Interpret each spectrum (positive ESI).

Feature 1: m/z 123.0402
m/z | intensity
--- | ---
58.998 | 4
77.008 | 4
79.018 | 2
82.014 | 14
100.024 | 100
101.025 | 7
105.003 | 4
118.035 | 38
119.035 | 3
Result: Reads as magnesium adduct ion (MgC4H7N2O+). Confidence 0.89. It comes off at 13 s.

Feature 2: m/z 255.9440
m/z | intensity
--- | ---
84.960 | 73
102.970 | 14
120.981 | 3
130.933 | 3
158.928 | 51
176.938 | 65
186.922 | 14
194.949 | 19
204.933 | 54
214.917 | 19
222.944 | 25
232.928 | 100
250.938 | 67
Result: Reads as inorganic or metal-containing ion. Confidence 0.80. It comes off at 13 s.

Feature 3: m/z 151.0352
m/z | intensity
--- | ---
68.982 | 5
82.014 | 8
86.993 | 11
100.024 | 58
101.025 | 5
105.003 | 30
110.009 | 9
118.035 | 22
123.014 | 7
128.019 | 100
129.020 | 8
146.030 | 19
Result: Reads as magnesium adduct ion (MgC5H7N2O2+). Confidence 0.79. It comes off at 13 s.

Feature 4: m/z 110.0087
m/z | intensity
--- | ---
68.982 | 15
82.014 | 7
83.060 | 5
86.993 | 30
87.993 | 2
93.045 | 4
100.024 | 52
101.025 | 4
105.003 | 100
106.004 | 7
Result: Reads as magnesium adduct ion (MgC3H4NO2+). Confidence 0.96. It comes off at 13 s.

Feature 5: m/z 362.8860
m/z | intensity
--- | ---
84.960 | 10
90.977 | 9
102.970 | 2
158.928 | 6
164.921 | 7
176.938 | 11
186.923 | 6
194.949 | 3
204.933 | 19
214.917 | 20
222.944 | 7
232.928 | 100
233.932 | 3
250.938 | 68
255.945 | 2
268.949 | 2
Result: Reads as inorganic or metal-containing ion. Confidence 0.80. It comes off at 13 s.

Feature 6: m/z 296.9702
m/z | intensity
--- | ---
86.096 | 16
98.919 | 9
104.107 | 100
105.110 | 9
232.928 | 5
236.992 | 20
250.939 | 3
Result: Reads as inorganic or metal-containing ion. This scan alone may not settle the call. Confidence 0.78. It comes off at 14 s.

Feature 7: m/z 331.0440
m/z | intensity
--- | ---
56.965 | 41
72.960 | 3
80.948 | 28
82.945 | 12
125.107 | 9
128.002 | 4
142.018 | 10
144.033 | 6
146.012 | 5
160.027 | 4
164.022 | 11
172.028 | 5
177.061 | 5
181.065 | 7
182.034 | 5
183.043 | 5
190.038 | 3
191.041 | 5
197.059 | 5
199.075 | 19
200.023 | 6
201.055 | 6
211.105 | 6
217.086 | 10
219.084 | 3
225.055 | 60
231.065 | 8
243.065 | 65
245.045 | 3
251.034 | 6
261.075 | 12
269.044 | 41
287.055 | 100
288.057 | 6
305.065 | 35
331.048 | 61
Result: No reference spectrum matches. Candidate ion formulas, none certain: C16H11O8+, score 0.29. Neutral losses: CO2 to 287.055. Low-mass fragments fit 125.107 C7H13N2+. It comes off at 14 s.

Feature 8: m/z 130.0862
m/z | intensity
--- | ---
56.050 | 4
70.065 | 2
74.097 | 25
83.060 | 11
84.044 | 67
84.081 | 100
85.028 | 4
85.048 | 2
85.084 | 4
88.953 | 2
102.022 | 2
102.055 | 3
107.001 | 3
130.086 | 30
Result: Tentatively Pipecolic acid, O=C(O)C1CCCCN1 (C6H11NO2, [M+H]+). Likely class: Carboxylic acids and derivatives. Confidence 0.68. It comes off at 14 s.
Candidates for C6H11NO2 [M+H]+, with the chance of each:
Pipecolic acid, O=C(O)C1CCCCN1, p=68%
not listed, p=32%
Peaks:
m/z 74.097 C4H12N+
m/z 84.044 C4H6NO+
m/z 84.081 C5H10N+
m/z 130.086 precursor

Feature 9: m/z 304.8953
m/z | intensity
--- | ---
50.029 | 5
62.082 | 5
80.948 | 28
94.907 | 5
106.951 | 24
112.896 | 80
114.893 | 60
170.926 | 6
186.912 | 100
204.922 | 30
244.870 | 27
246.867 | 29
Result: Reads as inorganic or metal-containing ion. Confidence 0.80. It comes off at 14 s.

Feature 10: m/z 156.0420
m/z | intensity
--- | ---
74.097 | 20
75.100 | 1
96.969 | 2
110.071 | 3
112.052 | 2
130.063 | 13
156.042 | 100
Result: Reads as inorganic or metal-containing ion. This scan alone may not settle the call. Confidence 0.78. It comes off at 15 s.

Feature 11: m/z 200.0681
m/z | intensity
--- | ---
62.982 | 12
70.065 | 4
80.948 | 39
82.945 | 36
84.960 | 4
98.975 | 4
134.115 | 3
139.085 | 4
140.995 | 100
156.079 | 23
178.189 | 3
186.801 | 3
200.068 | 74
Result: Likely formula C7H15NO3 ([M+K]+, ion C7H15KNO3+). This ion alone may not settle the call. Confidence 0.85. It comes off at 16 s.
Peaks:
m/z 140.995 C4H6KO3+
m/z 156.079 C6H15KNO+
m/z 200.068 precursor

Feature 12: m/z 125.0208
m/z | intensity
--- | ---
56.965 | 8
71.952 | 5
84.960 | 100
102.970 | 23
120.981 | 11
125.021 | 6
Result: Reads as inorganic or metal-containing ion. Confidence 0.80. It comes off at 16 s.

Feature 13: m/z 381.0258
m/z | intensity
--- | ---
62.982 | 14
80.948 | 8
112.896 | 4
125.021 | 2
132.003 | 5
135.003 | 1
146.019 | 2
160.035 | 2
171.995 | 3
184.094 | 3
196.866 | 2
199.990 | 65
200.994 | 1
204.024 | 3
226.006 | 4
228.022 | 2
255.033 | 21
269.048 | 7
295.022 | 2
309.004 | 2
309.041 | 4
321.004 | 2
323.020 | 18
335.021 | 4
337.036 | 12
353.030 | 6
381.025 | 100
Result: Ion formula probably C14H10ClF4N2O4+. Confidence 0.64. It comes off at 17 s.
Candidates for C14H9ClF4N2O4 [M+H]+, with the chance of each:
flufenpyr, Cc1c(C(F)(F)F)cnn(-c2cc(OCC(=O)O)c(Cl)cc2F)c1=O, p=23%
not listed, p=77%
Peaks:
m/z 226.006 C10H6ClFNO2+
m/z 255.033 C11H9ClFN2O2+
m/z 309.041 C12H10ClF4N2O+
m/z 323.020 C12H8ClF4N2O2+
m/z 335.021 C13H8ClF4N2O2+
m/z 337.036 C13H10ClF4N2O2+
m/z 353.030 C13H10ClF4N2O3+
m/z 381.025 precursor

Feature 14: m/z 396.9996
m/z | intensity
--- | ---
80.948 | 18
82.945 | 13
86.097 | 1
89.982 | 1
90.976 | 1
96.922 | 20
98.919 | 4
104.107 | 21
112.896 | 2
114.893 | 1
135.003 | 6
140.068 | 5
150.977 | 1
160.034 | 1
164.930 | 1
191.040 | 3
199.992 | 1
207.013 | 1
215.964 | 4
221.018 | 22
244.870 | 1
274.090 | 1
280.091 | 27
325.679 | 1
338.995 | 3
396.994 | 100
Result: Reads as inorganic or metal-containing ion. This scan alone may not settle the call. Confidence 0.78. It comes off at 17 s.

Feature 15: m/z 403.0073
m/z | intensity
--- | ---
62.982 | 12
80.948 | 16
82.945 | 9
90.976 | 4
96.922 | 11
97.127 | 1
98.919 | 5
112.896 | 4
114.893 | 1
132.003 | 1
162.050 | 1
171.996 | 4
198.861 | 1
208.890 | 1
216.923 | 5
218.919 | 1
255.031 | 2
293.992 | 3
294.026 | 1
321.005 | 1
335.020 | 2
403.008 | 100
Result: Reads as inorganic or metal-containing ion. Confidence 0.80. It comes off at 18 s.

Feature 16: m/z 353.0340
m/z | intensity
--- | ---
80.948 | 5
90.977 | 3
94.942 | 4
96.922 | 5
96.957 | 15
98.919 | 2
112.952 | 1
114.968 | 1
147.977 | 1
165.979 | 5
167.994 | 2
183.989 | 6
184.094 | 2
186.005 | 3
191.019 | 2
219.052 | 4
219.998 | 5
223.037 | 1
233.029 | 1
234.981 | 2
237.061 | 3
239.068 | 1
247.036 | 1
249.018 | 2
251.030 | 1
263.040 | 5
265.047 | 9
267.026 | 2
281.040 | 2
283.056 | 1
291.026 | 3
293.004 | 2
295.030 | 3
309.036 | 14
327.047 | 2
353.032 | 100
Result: Reads as metal adduct ion. Confidence 0.55. It comes off at 18 s.

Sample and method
Source: Homo sapiens
Instrument: Q Exactive
Study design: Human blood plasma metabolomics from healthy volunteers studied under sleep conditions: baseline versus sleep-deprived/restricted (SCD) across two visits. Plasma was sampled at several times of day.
Run details: time: Visit1; sampling clock time: 5:20; material: blood plasma; extract: methanol-water (4:1); method: C18 positive mode Q Exactive; clinical group: sleep deprivation
Study: ONR Primary - Human-Plasma
Repository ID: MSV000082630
